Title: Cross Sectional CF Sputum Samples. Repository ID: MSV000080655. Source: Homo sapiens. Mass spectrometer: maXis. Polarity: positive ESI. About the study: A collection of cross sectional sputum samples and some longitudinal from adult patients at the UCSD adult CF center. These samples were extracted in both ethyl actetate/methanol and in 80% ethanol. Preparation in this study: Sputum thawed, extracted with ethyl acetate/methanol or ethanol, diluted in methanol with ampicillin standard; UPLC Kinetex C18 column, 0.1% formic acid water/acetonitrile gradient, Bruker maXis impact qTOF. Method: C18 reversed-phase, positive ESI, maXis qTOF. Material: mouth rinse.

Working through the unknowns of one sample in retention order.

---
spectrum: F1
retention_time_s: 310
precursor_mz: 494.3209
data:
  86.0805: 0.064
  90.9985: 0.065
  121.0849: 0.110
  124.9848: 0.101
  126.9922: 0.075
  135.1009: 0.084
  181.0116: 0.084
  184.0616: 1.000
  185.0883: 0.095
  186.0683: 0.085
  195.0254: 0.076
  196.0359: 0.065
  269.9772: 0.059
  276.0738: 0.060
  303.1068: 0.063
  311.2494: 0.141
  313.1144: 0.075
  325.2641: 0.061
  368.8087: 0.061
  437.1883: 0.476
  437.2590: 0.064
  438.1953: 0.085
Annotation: Unassigned.

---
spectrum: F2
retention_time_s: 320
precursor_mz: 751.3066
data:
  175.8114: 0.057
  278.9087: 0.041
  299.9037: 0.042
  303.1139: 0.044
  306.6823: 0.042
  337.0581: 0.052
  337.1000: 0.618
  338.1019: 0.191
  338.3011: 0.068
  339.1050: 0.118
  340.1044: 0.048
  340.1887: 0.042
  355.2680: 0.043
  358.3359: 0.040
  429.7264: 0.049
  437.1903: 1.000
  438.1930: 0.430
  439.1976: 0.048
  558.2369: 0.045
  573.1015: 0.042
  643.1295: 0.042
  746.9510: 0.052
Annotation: Candidate ion formulas, none certain: C40H51N2O8S2+ 0.27.

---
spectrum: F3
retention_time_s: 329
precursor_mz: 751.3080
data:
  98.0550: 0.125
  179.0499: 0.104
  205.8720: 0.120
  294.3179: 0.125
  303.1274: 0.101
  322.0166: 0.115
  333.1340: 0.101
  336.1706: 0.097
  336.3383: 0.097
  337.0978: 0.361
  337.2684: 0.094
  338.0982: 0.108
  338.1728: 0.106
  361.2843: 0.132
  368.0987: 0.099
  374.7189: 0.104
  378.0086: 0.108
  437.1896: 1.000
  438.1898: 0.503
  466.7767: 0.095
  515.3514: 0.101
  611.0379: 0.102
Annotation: Candidate ion formulas, none certain: C40H51N2O8S2+ 0.19.

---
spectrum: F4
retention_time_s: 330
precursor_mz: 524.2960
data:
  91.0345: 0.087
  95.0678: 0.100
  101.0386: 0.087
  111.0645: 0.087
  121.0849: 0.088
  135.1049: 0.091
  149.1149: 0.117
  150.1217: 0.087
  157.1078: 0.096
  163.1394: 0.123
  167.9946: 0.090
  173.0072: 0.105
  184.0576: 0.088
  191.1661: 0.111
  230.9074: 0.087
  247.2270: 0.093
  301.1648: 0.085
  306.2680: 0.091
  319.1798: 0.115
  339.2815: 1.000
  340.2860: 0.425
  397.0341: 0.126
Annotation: Unknown.

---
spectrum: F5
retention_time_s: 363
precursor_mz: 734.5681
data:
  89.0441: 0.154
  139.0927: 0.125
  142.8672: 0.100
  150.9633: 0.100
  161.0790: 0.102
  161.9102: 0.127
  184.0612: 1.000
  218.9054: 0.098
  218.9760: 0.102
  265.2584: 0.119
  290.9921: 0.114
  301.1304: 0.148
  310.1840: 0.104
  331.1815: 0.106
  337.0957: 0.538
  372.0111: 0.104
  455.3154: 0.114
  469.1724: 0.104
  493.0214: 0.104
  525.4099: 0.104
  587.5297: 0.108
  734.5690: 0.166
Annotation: Tentative composition C40H81NO8P+.

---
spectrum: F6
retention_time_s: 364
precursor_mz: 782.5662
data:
  93.0488: 0.047
  124.9852: 0.064  # C3H2NaO4+
  146.9668: 0.121
  152.0474: 0.045
  163.9963: 0.047
  184.0620: 1.000
  185.0663: 0.055
  294.2295: 0.048  # C14H32NO5+
  337.2647: 0.058
  339.2800: 0.186
  340.2866: 0.046
  344.3482: 0.054
  365.1529: 0.055
  390.3211: 0.049  # C21H44NO5+
  464.2551: 0.054
  577.5162: 0.067
  578.5236: 0.053
  599.4921: 0.078
  600.5019: 0.058
  723.4929: 0.104  # C39H73NaO8P+
  780.2875: 0.053
  782.5659: 0.086  # precursor
Annotation: Tentatively the lipid PC O-34:2;O (C42H82NO8P, [M+Na]+). (p = 0.58)

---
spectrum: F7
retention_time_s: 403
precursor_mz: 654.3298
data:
  89.0386: 0.104  # C7H5+
  109.0851: 0.101
  124.0720: 0.109
  163.0432: 0.127
  170.0678: 0.109
  257.1335: 0.093  # C20H17+
  308.2512: 0.109
  311.3303: 0.101  # C21H43O+
  325.3326: 0.089
  334.1877: 0.133
  338.0975: 0.089
  393.0721: 0.148
  495.4437: 0.104
  496.9670: 0.110
  504.4043: 0.097  # C31H54NO4+
  525.1808: 0.161  # C25H35O8P2+
  580.1764: 0.089
  581.2421: 1.000  # C29H43O8P2+
  582.2418: 0.325  # C28H42NO8P2+
  584.8303: 0.091
  637.3001: 0.657
  638.2993: 0.218  # C32H50NO8P2+
Annotation: Tentative composition C33H54NO8P2+. The call may need more than this one scan. (p = 0.60)

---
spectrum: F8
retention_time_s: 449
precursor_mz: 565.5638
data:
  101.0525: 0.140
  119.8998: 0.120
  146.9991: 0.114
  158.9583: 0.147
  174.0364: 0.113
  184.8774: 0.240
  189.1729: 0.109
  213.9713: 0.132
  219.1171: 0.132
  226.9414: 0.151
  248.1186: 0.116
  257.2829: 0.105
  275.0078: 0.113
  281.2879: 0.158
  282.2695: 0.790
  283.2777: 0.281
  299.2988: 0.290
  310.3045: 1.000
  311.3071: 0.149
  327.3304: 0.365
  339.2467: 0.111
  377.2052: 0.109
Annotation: Tentative composition C36H73N2O2+. Some main peaks are unassigned, so the spectrum may be mixed.

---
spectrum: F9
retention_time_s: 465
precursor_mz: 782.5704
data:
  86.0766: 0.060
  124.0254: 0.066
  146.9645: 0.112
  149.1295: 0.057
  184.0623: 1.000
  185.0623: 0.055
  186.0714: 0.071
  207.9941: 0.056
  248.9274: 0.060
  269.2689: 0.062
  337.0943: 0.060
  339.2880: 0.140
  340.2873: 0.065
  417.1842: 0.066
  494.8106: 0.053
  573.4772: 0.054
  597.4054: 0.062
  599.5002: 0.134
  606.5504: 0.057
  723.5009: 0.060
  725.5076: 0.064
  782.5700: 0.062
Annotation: Tentative composition C44H81NO8P+. A better scan would help confirm this. Some main peaks are unassigned, so the spectrum may be mixed.

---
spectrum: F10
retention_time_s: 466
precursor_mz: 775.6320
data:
  104.0912: 0.123
  109.0829: 0.119
  123.1016: 0.141
  124.9771: 0.097
  146.9742: 0.101
  167.0349: 0.109  # C8H7O4+
  184.0610: 1.000
  186.0621: 0.116  # C7H10N2O4+•
  221.1319: 0.101  # C17H17+
  250.9042: 0.094
  329.9923: 0.097
  352.2879: 0.087
  360.1482: 0.096
  362.1505: 0.087
  381.6858: 0.118
  387.2810: 0.155
  468.8367: 0.101
  522.4705: 0.091
  572.0977: 0.124
  582.8460: 0.092
  633.5318: 0.091  # C35H74N2O5P+
  731.4810: 0.111
Annotation: Tentatively the lipid PE O-38:2 (C43H84NO7P, [M+NH4]+). (p = 0.58)
